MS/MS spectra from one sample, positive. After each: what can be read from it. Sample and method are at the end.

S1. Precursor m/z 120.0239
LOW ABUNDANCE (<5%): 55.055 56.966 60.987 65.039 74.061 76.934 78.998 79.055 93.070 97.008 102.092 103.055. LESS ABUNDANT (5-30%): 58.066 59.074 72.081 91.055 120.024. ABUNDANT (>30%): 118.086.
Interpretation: Formula: undetermined. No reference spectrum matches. Elutes at 20 s.

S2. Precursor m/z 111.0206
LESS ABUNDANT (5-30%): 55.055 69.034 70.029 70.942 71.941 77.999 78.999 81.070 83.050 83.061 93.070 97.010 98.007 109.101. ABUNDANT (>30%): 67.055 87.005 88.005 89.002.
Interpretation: Formula: undetermined. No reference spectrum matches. Elutes at 20 s.

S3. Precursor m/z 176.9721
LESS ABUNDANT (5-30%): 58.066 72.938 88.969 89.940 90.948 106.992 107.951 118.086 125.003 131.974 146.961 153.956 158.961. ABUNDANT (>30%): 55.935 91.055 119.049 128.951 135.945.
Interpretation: Reads as inorganic or metal-containing ion. Estimated probability 0.80. Elutes at 20 s.

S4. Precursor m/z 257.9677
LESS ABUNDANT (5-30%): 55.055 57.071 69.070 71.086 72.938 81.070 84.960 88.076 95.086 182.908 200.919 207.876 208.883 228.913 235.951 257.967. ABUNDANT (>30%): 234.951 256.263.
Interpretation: Low-mass fragments fit 57.071 C4H9+, 55.055 C4H7+. Formula: undetermined. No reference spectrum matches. Elutes at 19 s.

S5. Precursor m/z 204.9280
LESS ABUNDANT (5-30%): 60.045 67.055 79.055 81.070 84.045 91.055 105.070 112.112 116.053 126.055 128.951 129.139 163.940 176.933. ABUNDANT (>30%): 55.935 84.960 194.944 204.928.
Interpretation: Precursor loses CO to 176.933. Formula: undetermined. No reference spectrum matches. Elutes at 18 s.

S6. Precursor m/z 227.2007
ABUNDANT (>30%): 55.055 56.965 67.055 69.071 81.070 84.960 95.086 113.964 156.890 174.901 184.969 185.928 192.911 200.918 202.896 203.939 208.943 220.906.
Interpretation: Tentative composition C14H27O2+. Much of the strong signal is not assigned to this ion. Elutes at 18 s.

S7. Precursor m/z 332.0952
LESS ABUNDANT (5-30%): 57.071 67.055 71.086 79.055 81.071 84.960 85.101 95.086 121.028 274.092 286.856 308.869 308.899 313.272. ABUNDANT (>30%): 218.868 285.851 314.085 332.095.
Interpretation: Tentative composition C11H19NNaO9+. Elutes at 19 s.

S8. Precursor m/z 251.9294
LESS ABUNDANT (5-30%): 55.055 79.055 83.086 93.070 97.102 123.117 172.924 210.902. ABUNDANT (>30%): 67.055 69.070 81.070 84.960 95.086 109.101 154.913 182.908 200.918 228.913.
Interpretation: Formula: undetermined. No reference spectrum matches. Elutes at 19 s.

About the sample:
MS platform: Q Exactive
Sample: run type: blank; method: C8 column, positive mode, Q Exactive
Project: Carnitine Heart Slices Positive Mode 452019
